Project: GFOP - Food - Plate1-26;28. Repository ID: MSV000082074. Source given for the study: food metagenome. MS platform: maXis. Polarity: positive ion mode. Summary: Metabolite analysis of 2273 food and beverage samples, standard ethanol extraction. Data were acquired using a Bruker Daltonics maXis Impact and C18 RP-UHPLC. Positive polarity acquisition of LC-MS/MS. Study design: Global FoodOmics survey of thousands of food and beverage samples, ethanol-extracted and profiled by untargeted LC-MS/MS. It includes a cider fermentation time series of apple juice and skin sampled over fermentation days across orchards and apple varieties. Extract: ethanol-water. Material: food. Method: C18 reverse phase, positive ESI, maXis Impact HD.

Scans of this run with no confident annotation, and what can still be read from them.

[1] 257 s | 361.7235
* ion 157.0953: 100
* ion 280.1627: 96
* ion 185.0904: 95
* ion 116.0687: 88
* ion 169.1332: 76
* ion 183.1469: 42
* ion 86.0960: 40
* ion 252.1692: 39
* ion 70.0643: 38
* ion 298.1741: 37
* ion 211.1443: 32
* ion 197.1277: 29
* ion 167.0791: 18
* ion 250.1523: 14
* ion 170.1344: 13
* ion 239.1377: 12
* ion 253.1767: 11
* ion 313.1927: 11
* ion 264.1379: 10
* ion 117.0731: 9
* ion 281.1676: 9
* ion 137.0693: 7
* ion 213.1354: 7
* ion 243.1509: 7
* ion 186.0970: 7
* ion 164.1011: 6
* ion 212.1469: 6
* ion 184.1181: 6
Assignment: Small ions: 86.0960 C5H12N+, 70.0643 C4H8N+. Possible markers: 86.0960 (leucine or isoleucine immonium), 70.0643 (proline immonium). No formula scored well. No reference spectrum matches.

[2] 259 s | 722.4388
* ion 607.3790: 100
* ion 197.1262: 99
* ion 310.2107: 87 = C16H28N3O3+
* ion 494.2961: 73
* ion 722.4387: 60 = precursor
* ion 425.2720: 57
* ion 395.2267: 43
* ion 185.0900: 43
* ion 298.1737: 38
* ion 229.1532: 36 = C11H21N2O3+
* ion 608.3787: 34
* ion 579.3805: 32 = C29H51N6O6+ (C6H9NO3 lost)
* ion 169.1318: 31
* ion 466.2996: 31
* ion 157.0961: 25 = C7H13N2O2+
* ion 311.2139: 24
* ion 495.2980: 21
* ion 280.1632: 20
* ion 211.1435: 17 = C11H19N2O2+
* ion 397.2418: 15
* ion 426.2751: 15
* ion 580.3833: 13
* ion 86.0964: 12 = C5H12N+
* ion 129.1006: 11
* ion 396.2305: 11
* ion 589.3716: 10
* ion 299.1773: 10
* ion 423.2922: 9
Assignment: C35H60N7O9+; most likely C35H59N7O9 as [M+H]+. No structure assigned.

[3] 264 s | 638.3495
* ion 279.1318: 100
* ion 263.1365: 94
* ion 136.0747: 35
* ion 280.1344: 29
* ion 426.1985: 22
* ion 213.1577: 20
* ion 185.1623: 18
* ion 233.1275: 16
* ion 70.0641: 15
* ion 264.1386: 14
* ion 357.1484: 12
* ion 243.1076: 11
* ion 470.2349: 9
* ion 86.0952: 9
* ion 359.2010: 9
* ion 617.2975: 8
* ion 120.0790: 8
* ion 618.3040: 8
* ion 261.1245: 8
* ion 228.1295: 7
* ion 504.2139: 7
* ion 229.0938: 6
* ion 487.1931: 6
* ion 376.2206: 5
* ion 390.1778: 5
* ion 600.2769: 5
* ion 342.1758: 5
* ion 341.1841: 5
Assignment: Small ions: 86.0952 C5H12N+, 70.0641 C4H8N+. Possible markers: 70.0641 (proline immonium). No formula scored well. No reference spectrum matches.

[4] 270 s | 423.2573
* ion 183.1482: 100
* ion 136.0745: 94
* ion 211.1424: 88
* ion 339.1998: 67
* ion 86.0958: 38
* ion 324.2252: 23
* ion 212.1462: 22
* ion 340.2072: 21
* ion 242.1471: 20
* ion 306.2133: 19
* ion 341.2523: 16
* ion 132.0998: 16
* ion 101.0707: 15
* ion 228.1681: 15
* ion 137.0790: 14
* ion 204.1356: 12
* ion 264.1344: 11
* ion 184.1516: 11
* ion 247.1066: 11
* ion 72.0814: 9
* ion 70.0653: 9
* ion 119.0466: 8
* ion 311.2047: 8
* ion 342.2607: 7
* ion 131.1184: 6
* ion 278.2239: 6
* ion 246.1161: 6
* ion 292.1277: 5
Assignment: Small ions: 131.1184 C6H15N2O+, 101.0707 C4H9N2O+, 86.0958 C5H12N+, 72.0814 C4H10N+, 70.0653 C4H8N+. Possible markers: 86.0958 (leucine or isoleucine immonium). No formula scored well. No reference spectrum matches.

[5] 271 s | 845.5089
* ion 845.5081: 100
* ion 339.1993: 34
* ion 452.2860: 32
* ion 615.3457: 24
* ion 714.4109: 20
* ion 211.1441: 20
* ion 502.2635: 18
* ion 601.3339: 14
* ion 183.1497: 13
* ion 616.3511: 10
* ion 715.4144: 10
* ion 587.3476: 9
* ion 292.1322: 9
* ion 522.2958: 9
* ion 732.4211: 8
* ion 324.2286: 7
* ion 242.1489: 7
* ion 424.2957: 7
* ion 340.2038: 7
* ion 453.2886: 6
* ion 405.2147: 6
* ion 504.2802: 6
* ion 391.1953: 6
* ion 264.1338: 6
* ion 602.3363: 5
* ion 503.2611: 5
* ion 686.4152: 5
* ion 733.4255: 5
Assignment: No formula scored well. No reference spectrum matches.

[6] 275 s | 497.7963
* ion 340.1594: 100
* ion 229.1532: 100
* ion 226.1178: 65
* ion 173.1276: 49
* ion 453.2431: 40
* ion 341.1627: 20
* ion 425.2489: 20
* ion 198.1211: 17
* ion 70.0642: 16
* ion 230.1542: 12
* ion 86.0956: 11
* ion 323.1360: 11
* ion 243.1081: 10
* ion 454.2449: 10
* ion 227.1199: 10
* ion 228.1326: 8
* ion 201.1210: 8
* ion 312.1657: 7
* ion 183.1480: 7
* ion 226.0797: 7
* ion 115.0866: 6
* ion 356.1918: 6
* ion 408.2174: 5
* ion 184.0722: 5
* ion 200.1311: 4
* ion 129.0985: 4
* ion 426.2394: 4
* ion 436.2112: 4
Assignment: Small ions: 115.0866 C5H11N2O+, 86.0956 C5H12N+, 70.0642 C4H8N+. Possible markers: 70.0642 (proline immonium). No formula scored well. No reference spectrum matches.

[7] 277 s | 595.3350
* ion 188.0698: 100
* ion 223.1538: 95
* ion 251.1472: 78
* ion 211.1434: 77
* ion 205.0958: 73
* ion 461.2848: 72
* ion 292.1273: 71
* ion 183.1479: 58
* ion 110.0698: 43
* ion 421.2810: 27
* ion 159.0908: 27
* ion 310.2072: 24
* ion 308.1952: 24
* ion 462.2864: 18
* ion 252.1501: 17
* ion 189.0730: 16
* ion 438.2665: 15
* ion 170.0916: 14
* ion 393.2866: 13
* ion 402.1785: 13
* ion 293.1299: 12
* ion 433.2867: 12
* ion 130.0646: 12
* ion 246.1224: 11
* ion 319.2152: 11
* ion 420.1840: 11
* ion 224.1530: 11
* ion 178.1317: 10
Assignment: Small ions: 130.0646 C9H8N+. No formula scored well. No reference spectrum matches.

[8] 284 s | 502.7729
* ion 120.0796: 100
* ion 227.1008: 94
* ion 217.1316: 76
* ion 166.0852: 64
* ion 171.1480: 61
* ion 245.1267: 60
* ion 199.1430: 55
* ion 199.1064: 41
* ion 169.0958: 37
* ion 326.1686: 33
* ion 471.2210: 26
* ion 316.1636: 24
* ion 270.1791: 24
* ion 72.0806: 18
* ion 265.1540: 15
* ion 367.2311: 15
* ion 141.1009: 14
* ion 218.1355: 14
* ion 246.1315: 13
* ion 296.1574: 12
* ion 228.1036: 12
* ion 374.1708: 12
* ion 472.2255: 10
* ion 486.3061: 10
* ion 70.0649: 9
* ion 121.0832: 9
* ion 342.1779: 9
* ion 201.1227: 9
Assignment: Small ions: 72.0806 C4H10N+, 70.0649 C4H8N+. No formula scored well. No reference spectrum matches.

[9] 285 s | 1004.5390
* ion 491.2477: 100
* ion 735.3661: 81
* ion 1004.5396: 59 = precursor
* ion 736.3696: 32
* ion 326.1700: 31
* ion 492.2504: 26
* ion 806.4044: 23
* ion 227.1013: 22
* ion 570.2885: 16
* ion 471.2213: 16
* ion 514.2999: 15
* ion 839.4594: 15
* ion 245.1271: 13
* ion 807.4059: 11
* ion 217.1318: 10 = C13H17N2O+
* ion 270.1789: 9
* ion 367.2325: 9
* ion 486.3028: 8
* ion 737.3723: 8
* ion 316.1645: 8
* ion 840.4628: 7
* ion 199.1420: 7
* ion 740.3943: 7
* ion 473.2374: 6
* ion 638.3145: 6
* ion 265.1527: 6
* ion 641.3267: 5
* ion 296.1565: 5
Assignment: Best ion formula, uncertain: C51H74N9O12+.

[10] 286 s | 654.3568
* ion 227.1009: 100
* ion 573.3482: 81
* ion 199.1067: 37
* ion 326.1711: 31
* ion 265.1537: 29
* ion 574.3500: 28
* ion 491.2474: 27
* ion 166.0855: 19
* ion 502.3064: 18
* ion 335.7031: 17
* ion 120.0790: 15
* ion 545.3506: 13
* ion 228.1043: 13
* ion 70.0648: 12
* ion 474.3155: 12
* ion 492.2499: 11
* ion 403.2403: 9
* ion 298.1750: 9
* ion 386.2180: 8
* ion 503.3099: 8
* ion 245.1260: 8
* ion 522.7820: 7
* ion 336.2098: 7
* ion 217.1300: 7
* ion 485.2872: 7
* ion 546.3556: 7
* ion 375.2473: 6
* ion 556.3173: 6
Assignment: Small ions: 70.0648 C4H8N+. No formula scored well. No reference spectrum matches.

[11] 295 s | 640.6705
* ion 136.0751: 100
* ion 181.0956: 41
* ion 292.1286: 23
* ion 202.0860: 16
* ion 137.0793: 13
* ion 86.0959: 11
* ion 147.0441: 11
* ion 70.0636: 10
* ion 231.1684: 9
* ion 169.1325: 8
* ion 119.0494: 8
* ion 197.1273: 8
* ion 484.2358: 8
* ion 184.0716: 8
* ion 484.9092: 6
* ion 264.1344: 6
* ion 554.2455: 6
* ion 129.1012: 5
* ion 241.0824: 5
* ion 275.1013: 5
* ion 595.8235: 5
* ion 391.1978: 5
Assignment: Small ions: 86.0959 C5H12N+, 70.0636 C4H8N+. No formula scored well. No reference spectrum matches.

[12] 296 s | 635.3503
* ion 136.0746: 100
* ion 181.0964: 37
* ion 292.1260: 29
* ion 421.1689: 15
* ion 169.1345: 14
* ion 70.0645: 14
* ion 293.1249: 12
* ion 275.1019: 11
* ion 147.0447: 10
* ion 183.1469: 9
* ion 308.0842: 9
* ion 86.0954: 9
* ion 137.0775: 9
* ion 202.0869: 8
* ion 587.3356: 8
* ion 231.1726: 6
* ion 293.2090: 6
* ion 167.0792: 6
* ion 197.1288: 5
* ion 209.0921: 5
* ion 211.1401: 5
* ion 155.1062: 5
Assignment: Small ions: 169.1345 C9H17N2O+, 86.0954 C5H12N+, 70.0645 C4H8N+. No formula scored well. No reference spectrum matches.

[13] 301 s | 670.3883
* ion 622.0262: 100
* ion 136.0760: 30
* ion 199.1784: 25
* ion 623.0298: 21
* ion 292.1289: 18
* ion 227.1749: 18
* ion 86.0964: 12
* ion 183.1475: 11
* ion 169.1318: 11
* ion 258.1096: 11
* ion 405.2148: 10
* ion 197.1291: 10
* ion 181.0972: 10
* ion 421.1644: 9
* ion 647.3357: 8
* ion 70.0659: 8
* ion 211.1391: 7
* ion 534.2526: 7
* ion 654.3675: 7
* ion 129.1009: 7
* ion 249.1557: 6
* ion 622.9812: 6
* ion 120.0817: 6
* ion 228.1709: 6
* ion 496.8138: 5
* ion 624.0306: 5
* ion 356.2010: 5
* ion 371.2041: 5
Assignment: Small ions: 86.0964 C5H12N+, 70.0659 C4H8N+. No formula scored well. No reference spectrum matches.

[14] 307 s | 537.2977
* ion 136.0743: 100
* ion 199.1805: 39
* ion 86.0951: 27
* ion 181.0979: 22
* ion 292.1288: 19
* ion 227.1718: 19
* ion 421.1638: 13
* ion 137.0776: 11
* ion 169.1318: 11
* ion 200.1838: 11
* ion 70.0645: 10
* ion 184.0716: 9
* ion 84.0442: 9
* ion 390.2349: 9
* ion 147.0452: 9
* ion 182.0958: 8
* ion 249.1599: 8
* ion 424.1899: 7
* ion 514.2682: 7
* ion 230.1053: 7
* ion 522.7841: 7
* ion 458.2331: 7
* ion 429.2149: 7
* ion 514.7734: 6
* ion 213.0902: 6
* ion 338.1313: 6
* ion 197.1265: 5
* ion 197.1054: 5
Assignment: Small ions: 86.0951 C5H12N+, 84.0442 C4H6NO+, 70.0645 C4H8N+. No formula scored well. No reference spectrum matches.

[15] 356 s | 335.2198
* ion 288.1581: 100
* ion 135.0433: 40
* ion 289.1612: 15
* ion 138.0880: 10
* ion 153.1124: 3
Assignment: Composition C18H32NaO4+; not identified further. This ion alone may not settle the call. Some main peaks are unassigned, so the spectrum may be mixed.

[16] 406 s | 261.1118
* ion 131.0485: 100 = C9H7O+ (C6H10O3 lost)
* ion 189.0540: 86 = C11H9O3+ (C4H8O lost)
* ion 172.9513: 18
* ion 190.0549: 15
* ion 190.9627: 14
* ion 132.0538: 11
* ion 136.9337: 10
* ion 103.0519: 10
* ion 154.9408: 9
* ion 161.0590: 9 = C10H9O2+ (C5H8O2 lost)
* ion 159.0446: 9 = C10H7O2+ (C5H10O2 lost)
* ion 130.9974: 7
* ion 149.0110: 7
* ion 167.0258: 5
* ion 187.0772: 5
* ion 228.9797: 5
Assignment: Best ion formula, uncertain: C15H17O4+. This ion alone may not settle the call.

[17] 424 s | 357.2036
* ion 119.0853: 100 = C9H11+
* ion 133.0995: 89
* ion 257.1526: 67
* ion 121.1015: 52 = C9H13+
* ion 175.1487: 42 = C13H19+ (C7H11NaO4 lost)
* ion 189.1616: 40
* ion 217.1604: 36
* ion 329.2001: 29
* ion 311.1873: 28
* ion 177.1270: 27 = C12H17O+ (C8H13NaO3 lost)
* ion 147.1110: 23
* ion 79.0541: 23 = C6H7+
* ion 159.1182: 22
* ion 135.0790: 22
Assignment: C20H30NaO4+; most likely C20H30O4 as [M+Na]+. No structure assigned.
Possible structures for C20H30O4 [M+Na]+ (probability): Crispanone, CC=C(C)C(=O)OC1C=C(C)CCC2(O)C(C(C)C)CC(=O)C12C (17%); Lapidine, CC=C(C)C(=O)OC1CC(C)=CC(=O)C2(C)CCC(O)(C(C)C)C12 (9%); not listed (74%)

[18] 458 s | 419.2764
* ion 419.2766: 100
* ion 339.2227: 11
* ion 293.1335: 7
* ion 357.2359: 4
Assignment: Composition C23H40NaO5+; not identified further. This ion alone may not settle the call.

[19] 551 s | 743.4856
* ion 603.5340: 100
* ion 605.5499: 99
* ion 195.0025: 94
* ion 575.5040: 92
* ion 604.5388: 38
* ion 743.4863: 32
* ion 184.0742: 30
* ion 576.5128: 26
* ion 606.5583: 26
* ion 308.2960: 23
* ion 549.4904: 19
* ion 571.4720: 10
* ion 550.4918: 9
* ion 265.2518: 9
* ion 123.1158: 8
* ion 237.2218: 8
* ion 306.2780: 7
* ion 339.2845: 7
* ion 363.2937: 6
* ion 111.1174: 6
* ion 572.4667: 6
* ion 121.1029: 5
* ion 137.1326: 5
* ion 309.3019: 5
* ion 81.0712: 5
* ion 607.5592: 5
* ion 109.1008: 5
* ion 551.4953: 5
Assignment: Small ions: 137.1326 C10H17+, 111.1174 C8H15+, 109.1008 C8H13+. No formula scored well. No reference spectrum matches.

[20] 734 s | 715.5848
* ion 715.5863: 100 = precursor
* ion 411.3450: 18
* ion 433.3306: 8
* ion 577.5108: 8 = C35H70NaO4+ (C8H10O2 lost)
* ion 599.5129: 8
* ion 412.3512: 8
* ion 712.4329: 7
* ion 600.5239: 5
* ion 547.3654: 5
* ion 431.2887: 5
* ion 373.2397: 5
* ion 467.3065: 5
* ion 99.0817: 5
Assignment: Best ion formula, uncertain: C43H80NaO6+.

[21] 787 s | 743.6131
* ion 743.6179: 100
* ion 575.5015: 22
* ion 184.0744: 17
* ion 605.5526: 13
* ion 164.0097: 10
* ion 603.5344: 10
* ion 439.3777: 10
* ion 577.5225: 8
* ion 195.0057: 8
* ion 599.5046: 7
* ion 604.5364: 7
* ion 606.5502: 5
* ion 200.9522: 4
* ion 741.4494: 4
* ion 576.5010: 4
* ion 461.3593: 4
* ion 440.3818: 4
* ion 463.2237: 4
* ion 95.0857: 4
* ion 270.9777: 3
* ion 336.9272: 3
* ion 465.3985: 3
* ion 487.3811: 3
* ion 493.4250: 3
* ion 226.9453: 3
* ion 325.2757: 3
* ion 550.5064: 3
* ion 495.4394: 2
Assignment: Small ions: 95.0857 C7H11+. Tentative formulas, best first: C42H83N2O8+ (score 0.09, explains 81%). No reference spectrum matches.
